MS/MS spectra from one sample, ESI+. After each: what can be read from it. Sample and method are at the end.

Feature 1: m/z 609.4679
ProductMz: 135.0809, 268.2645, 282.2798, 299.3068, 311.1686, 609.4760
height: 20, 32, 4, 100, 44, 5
By mass alone: 135.0809 C9H11O+. Ranked ion formulas (unconfirmed): C35H65N2O4S+, score 0.21. RT 10.6 min.

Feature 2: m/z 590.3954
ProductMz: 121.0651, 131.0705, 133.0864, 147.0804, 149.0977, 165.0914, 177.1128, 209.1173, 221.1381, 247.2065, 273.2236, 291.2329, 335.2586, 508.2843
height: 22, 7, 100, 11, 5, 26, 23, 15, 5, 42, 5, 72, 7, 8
By mass alone: 133.0864 C6H13O3+, 131.0705 C6H11O3+, 121.0651 C8H9O+. Possible markers: 133.0864 (polyethylene glycol unit). RT 7.3 min.

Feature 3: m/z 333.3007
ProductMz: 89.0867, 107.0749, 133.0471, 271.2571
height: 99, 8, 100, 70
Composition C19H41O4+; not identified further. A better scan would help confirm this. Much of the strong signal is not assigned to this ion. RT 6.1 min.

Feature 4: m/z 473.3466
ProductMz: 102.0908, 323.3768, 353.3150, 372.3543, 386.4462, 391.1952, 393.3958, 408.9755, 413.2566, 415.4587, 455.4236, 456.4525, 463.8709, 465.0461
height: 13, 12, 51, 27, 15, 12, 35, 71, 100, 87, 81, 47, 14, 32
Composition C24H50NaO7+; not identified further. This ion alone may not settle the call. Much of the strong signal is not assigned to this ion. RT 5.6 min.

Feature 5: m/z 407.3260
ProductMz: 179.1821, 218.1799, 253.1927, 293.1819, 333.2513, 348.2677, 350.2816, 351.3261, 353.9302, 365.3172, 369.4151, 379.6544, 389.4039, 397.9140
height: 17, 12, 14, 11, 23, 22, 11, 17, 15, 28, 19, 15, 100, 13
Composition C22H44N2NaO3+; not identified further. This ion alone may not settle the call. RT 9.7 min.

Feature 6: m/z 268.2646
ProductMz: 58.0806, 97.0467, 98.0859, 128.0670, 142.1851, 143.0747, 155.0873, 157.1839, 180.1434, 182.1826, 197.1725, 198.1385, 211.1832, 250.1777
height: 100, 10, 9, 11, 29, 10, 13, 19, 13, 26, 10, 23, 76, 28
Composition C17H34NO+; not identified further. Possibly formed in the source. Much of the strong signal is not assigned to this ion. RT 8.7 min.

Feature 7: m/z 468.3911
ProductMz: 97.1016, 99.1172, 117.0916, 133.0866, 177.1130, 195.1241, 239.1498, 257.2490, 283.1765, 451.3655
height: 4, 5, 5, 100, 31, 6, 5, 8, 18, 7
[M+NH4]+ of C24H50O7; a weak lead is Hexaethylene glycol monododecyl ether, CCCCCCCCCCCCOCCOCCOCCOCCOCCOCCO or something close to it. Likely class: Organooxygen compounds. (p = 0.52). RT 5.5 min.
Peak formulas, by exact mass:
- 451.3655 = C24H51O7+ loss of NH3
- 283.1765 = C12H27O7+
- 257.2490 = C16H33O2+
- 239.1498 = C10H23O6+
- 195.1241 = C8H19O5+
- 117.0916 = C6H13O2+
- 99.1172 = C7H15+
- 97.1016 = C7H13+
Candidates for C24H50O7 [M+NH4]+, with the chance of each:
- Hexaethylene glycol monododecyl ether, CCCCCCCCCCCCOCCOCCOCCOCCOCCOCCO 0.34
- other 0.66

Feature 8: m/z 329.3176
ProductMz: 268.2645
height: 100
Tentative composition C19H41N2O2+. (p = 0.87). RT 10.7 min.
Peak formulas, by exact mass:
- 268.2645 = C17H34NO+ loss of C2H7NO
Candidates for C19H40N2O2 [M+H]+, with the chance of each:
- N-[2-(2-hydroxyethylamino)ethyl]pentadecanamide, CCCCCCCCCCCCCCC(=O)NCCNCCO 0.24
- N,N-dimethyl-3-(tetradecanoylamino)propan-1-amine oxide, CCCCCCCCCCCCCC(=O)NCCC[N+](C)(C)[O-] 0.05
- other 0.71

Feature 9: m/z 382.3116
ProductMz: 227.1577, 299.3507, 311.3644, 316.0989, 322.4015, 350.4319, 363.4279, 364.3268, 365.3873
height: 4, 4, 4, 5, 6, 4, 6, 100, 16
Composition C26H40NO+; not identified further. A better scan would help confirm this. Much of the strong signal is not assigned to this ion. RT 11.6 min.

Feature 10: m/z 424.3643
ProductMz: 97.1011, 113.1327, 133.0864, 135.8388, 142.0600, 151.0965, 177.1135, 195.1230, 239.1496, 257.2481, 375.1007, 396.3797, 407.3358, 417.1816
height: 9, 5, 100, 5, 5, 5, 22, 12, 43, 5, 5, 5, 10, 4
[M+NH4]+ of C22H46O6; probably Laureth-5, CCCCCCCCCCCCOCCOCCOCCOCCOCCO or a near isomer. Likely class: Organooxygen compounds. (p = 0.89). RT 5.4 min.
Peak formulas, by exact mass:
- 239.1496 = C10H23O6+
- 195.1230 = C8H19O5+
- 151.0965 = C6H15O4+
- 113.1327 = C8H17+
- 97.1011 = C7H13+
Candidates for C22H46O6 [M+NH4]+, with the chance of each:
- Laureth-5, CCCCCCCCCCCCOCCOCCOCCOCCOCCO 0.39
- other 0.61

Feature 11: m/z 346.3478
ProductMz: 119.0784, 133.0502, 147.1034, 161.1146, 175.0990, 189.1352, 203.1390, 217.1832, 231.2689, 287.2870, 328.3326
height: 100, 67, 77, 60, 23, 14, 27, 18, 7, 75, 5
Composition C24H44N+; not identified further. A better scan would help confirm this. Much of the strong signal is not assigned to this ion. RT 7.5 min.

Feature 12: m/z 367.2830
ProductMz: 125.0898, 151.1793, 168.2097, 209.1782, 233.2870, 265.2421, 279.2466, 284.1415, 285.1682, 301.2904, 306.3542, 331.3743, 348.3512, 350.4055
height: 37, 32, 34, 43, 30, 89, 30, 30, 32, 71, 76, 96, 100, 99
Tentative composition C20H40NaO4+. This ion alone may not settle the call. Much of the strong signal is not assigned to this ion. RT 10.5 min.

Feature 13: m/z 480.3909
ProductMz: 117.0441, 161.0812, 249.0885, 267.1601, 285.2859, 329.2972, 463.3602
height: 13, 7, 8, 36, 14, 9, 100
Composition C25H54NO7+; not identified further. A better scan would help confirm this. RT 9.7 min.

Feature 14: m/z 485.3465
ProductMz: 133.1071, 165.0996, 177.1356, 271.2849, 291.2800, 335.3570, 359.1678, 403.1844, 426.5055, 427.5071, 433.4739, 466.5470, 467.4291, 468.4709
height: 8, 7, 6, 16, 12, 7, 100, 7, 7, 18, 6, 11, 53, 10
Composition C25H50NaO7+; not identified further. This ion alone may not settle the call. RT 7.5 min.

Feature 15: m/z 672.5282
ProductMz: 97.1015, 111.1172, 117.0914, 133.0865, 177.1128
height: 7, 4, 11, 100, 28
[M+NH4]+ of C34H70O11; a weak lead is CCCCCCCCCCCCCCOCCOCCOCCOCCOCCOCCOCCOCCOCCOCCO or something close to it. Likely class: Organooxygen compounds. (p = 0.52). RT 6.8 min.
Peak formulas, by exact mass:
- 177.1128 = C8H17O4+
- 133.0865 = C6H13O3+
- 117.0914 = C6H13O2+
- 111.1172 = C8H15+
- 97.1015 = C7H13+
Candidates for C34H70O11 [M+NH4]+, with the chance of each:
- CCCCCCCCCCCCCCOCCOCCOCCOCCOCCOCCOCCOCCOCCOCCO 0.30
- other 0.70

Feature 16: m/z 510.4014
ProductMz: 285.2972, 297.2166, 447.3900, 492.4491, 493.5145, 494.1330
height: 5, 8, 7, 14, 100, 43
Composition C26H56NO8+; not identified further. A better scan would help confirm this. Much of the strong signal is not assigned to this ion. RT 6.9 min.

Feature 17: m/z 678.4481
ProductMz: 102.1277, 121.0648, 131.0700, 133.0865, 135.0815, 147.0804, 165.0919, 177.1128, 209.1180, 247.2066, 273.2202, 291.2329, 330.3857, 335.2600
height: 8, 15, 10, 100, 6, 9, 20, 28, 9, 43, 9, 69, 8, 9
By mass alone: 165.0919 C10H13O2+, 133.0865 C6H13O3+, 102.1277 C6H16N+. Possible markers: 133.0865 (polyethylene glycol unit). RT 7.3 min.

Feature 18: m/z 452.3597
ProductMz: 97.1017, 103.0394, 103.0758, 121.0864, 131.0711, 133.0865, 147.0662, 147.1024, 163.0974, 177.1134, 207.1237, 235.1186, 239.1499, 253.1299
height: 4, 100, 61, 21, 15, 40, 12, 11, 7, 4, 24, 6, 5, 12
Ranked ion formulas (unconfirmed): C23H50NO7+, score 0.73. The first would be C23H46O7 as [M+NH4]+. Under C23H50NO7+: main product ions: 253.1299 C10H21O7+, 239.1499 C10H23O6+, 235.1186 C10H19O6+, 207.1237 C9H19O5+, 177.1134 C8H17O4+, 163.0974 C7H15O4+, 147.1024 C7H15O3+, 147.0662 C6H11O4+, 133.0865 C6H13O3+, 131.0711 C6H11O3+, 121.0864 C5H13O3+, 103.0758 C5H11O2+, 103.0394 C4H7O3+, 97.1017 C7H13+. RT 6.3 min.

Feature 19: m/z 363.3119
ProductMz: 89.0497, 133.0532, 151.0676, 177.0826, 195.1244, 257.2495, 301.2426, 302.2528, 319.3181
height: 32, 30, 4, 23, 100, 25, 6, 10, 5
[M+H]+ of C20H42O5; a weak lead is 3,6,9,12-Tetraoxatetracosan-1-ol, CCCCCCCCCCCCOCCOCCOCCOCCO or something close to it. (p = 0.52). RT 5.5 min.
Peak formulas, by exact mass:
- 257.2495 = C16H33O2+
- 195.1244 = C8H19O5+
Candidates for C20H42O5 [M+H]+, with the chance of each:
- 3,6,9,12-Tetraoxatetracosan-1-ol, CCCCCCCCCCCCOCCOCCOCCOCCO 0.52
- other 0.48

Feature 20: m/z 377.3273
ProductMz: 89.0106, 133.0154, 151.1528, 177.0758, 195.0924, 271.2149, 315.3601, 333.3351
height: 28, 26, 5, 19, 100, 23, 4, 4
Composition C21H45O5+; not identified further. A better scan would help confirm this. Much of the strong signal is not assigned to this ion. RT 5.7 min.

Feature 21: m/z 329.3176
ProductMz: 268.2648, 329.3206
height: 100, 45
Tentative composition C19H41N2O2+. (p = 0.89). RT 11.3 min.
Peak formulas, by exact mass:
- 329.3206 = precursor
- 268.2648 = C17H34NO+ loss of C2H7NO
Candidates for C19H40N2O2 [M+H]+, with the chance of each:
- N,N-dimethyl-3-(tetradecanoylamino)propan-1-amine oxide, CCCCCCCCCCCCCC(=O)NCCC[N+](C)(C)[O-] 0.27
- other 0.73

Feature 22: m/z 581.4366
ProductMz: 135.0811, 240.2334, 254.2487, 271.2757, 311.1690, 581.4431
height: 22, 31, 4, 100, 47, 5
By mass alone: 135.0811 C9H11O+. Ranked ion formulas (unconfirmed): C33H61N2O4S+, score 0.23. RT 8.9 min.

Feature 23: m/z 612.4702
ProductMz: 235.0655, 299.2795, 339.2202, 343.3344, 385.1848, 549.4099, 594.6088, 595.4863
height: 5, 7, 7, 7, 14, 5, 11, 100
Composition C31H66NO10+; not identified further. A better scan would help confirm this. Much of the strong signal is not assigned to this ion. RT 7.6 min.

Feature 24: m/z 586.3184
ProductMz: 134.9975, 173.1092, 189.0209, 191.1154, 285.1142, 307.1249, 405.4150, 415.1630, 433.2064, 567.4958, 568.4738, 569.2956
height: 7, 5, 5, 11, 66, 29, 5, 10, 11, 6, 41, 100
Composition C36H44NO6+; not identified further. A better scan would help confirm this. RT 6.5 min.

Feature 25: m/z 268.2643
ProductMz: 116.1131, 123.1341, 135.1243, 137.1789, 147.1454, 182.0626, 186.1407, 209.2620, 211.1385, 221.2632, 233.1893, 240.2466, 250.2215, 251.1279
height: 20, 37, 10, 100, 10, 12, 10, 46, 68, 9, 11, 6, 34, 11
Tentative composition C17H34NO+. A better scan would help confirm this. Much of the strong signal is not assigned to this ion. RT 6.5 min.

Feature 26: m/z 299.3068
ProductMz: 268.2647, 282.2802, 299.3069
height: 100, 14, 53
[M+H]+ of C18H38N2O; a weak lead is N-[3-(methylamino)propyl]tetradecanamide, CCCCCCCCCCCCCC(=O)NCCCNC or something close to it. (p = 0.51). RT 11.0 min.
Peak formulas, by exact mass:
- 299.3069 = precursor
- 282.2802 = C18H36NO+ loss of NH3
- 268.2647 = C17H34NO+ loss of CH5N
Candidates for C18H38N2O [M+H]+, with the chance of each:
- N-[3-(methylamino)propyl]tetradecanamide, CCCCCCCCCCCCCC(=O)NCCCNC 0.32
- other 0.68

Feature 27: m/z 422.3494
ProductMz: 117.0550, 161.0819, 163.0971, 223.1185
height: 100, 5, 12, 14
[M+NH4]+ of C22H44O6; a weak lead is methyl 2-[2-[2-(2-tridecoxyethoxy)ethoxy]ethoxy]acetate, CCCCCCCCCCCCCOCCOCCOCCOCC(=O)OC or something close to it. Likely class: Carboxylic acids and derivatives. (p = 0.61). RT 9.1 min.
Peak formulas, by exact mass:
- 223.1185 = C9H19O6+
- 163.0971 = C7H15O4+
- 161.0819 = C7H13O4+
- 117.0550 = C5H9O3+
Candidates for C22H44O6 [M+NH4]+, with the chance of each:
- methyl 2-[2-[2-(2-tridecoxyethoxy)ethoxy]ethoxy]acetate, CCCCCCCCCCCCCOCCOCCOCCOCC(=O)OC 0.61
- other 0.39

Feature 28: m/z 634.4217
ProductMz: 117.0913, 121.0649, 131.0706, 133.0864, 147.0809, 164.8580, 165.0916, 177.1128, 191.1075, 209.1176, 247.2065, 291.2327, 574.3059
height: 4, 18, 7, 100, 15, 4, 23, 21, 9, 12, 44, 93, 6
By mass alone: 165.0916 C10H13O2+, 133.0864 C6H13O3+, 131.0706 C6H11O3+, 121.0649 C8H9O+. Possible markers: 133.0864 (polyethylene glycol unit). RT 7.4 min.

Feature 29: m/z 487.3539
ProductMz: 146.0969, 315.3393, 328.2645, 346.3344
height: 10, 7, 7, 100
Losses from the precursor: C2H8NO4P to 346.3344. By mass alone: 146.0969 C10H12N+. RT 8.4 min.

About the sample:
Organism: Homo sapiens
MS platform: LTQ Orbitrap Velos
Strain: HEK293T
Time: 48 h
Treatment: viral protein NSP5 C145A mutant plasmid
Material: cells
Study: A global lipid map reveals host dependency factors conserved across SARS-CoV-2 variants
